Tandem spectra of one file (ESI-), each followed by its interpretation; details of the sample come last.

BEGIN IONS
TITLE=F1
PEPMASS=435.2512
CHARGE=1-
78.9578 10 O3P-
79.9560 3
80.9639 2
110.9842 8 CH4O4P-
115.0230 2
167.0112 8 C4H8O5P-
185.0211 5 C4H10O6P-
216.9888 2
220.9164 9
266.9861 3
267.1968 42
267.2328 100 C17H31O2-
267.9630 2
268.2369 4
290.9859 3
299.1666 4
311.9749 8
326.9866 4
328.9817 3
374.9888 4
394.9805 4
414.9869 6
END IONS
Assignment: Likely the lipid LPA 18:1 (C21H41O7P, [M-H]-). A better scan would help confirm this. The spectrum may be mixed. It comes off at 7.3 min. Energy setting: 40.

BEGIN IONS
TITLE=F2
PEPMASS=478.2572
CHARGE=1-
78.9581 23 O3P-
97.0646 13 C6H9O-
100.9518 10
140.0101 10 C2H7NO4P-
206.8971 22
263.2012 11 C17H27O2-
269.7166 10
274.8863 14
281.2118 100 C17H29O3-
478.2556 58 C22H41NO8P- precursor
END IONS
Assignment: Likely the lipid PE 17:1 (C22H42NO8P, [M-H]-). The spectrum may be mixed. It comes off at 7.3 min. Energy setting: 40.

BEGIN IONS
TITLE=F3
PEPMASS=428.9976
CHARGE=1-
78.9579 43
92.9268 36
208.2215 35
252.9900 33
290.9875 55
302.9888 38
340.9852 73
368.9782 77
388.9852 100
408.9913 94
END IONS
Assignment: Likely inorganic or metal-containing ion. A better scan would help confirm this. The spectrum may be mixed. It comes off at 7.3 min. Energy setting: 40.

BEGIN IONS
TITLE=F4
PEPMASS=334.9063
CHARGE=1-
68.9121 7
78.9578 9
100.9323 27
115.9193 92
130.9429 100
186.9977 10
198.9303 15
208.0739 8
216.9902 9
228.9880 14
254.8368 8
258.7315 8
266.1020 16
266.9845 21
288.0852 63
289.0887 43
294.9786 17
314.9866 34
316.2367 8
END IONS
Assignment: Likely inorganic or metal-containing ion. A better scan would help confirm this. It comes off at 7.3 min. Energy setting: 40.

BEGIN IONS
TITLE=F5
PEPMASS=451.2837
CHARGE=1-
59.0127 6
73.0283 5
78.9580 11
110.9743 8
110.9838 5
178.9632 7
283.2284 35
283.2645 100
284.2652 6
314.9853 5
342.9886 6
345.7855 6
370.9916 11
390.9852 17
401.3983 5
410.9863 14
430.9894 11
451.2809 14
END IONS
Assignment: Ion C22H44O7P-, likely [M-H]- of C22H45O7P; structure open. The spectrum may be mixed. It comes off at 7.3 min. Energy setting: 40.

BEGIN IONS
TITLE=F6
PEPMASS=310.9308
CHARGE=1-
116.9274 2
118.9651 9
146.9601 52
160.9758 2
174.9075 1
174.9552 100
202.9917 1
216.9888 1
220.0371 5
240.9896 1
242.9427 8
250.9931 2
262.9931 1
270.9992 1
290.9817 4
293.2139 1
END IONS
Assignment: Likely inorganic or metal-containing ion. It comes off at 7.3 min. Energy setting: 40.

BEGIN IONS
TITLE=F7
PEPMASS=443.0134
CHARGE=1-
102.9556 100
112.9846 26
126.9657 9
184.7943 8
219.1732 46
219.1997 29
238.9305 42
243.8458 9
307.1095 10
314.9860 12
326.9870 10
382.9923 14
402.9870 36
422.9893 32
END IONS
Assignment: Likely inorganic or metal-containing ion. A better scan would help confirm this. The spectrum may be mixed. It comes off at 7.3 min. Energy setting: 40.

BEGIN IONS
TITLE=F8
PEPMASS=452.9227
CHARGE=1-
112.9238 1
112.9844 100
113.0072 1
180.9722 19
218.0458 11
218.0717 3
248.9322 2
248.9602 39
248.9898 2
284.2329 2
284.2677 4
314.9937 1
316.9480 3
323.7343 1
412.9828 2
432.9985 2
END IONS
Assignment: Likely inorganic or metal-containing ion. It comes off at 7.3 min. Energy setting: 40.

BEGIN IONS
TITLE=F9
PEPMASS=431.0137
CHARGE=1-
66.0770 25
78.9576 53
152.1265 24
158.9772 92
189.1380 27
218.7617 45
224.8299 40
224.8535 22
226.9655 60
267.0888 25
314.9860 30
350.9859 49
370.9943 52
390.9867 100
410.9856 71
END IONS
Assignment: Likely inorganic or metal-containing ion. A better scan would help confirm this. The spectrum may be mixed. It comes off at 7.3 min. Energy setting: 40.

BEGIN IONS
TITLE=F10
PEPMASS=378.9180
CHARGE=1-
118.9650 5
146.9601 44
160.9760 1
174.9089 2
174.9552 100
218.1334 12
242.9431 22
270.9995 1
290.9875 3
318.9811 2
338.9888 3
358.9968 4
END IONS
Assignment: Likely inorganic or metal-containing ion. It comes off at 7.3 min. Energy setting: 40.

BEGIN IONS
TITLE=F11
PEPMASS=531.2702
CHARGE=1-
78.9578 12 O3P-
110.9841 8
152.9944 2
167.0105 12
185.0202 1
267.2327 1
290.9857 1
295.2641 100 C19H35O2-
296.2680 1
430.9839 1
463.2831 65
464.2863 1
470.9914 2
511.0043 1
531.2688 5 C24H45NaO9P- precursor
END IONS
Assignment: Ion C24H45NaO9P-, likely [M-H+HCOONa]- of C23H45O7P; structure open. Likely class: Glycerophospholipids. This ion alone may not settle the call. It comes off at 7.3 min. Energy setting: 40.

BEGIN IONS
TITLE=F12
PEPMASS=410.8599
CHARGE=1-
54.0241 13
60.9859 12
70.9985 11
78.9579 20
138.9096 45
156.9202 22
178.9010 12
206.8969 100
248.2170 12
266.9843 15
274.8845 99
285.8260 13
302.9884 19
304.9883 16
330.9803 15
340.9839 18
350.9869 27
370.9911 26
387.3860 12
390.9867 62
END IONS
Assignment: Likely inorganic or metal-containing ion. The spectrum may be mixed. It comes off at 7.3 min. Energy setting: 40.

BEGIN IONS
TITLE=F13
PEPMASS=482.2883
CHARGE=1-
78.9580 11 O3P-
121.0365 4
165.8203 4
244.2186 4
285.2433 100 C17H33O3-
421.9880 4
482.2891 35 C22H45NO8P- precursor
END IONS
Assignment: A weak lead: LPE 17:0;O, C22H46NO8P, [M-H]-. A better scan would help confirm this. The spectrum may be mixed. It comes off at 7.3 min. Energy setting: 40.

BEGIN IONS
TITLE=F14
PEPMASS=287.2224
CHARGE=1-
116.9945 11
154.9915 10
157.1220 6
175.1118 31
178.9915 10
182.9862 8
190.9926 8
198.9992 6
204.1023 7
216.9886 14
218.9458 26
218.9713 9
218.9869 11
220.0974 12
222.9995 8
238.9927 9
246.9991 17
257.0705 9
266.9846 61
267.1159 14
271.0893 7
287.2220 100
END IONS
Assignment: Ion formula probably C16H31O4-. This ion alone may not settle the call. The spectrum may be mixed. It comes off at 7.3 min. Energy setting: 40.

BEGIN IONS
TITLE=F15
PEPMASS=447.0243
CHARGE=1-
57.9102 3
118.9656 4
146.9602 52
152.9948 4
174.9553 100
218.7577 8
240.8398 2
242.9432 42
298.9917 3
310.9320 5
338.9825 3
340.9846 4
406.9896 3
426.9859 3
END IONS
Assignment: Likely inorganic or metal-containing ion. The spectrum may be mixed. It comes off at 7.3 min. Energy setting: 40.

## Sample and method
Organism: Edwardsiella tarda
MS platform: Agilent 6470A
Sample metadata: material: Bacterial cells; strain: ATCC 15947; treatment: exogenous L-arginine; medium: M9 minimal medium; time: 5 h; chromatography: Normal phase; Agilent ZORBAX Eclipse Plus C18 (100 x 2.1 mm, 3.5 µm)
Data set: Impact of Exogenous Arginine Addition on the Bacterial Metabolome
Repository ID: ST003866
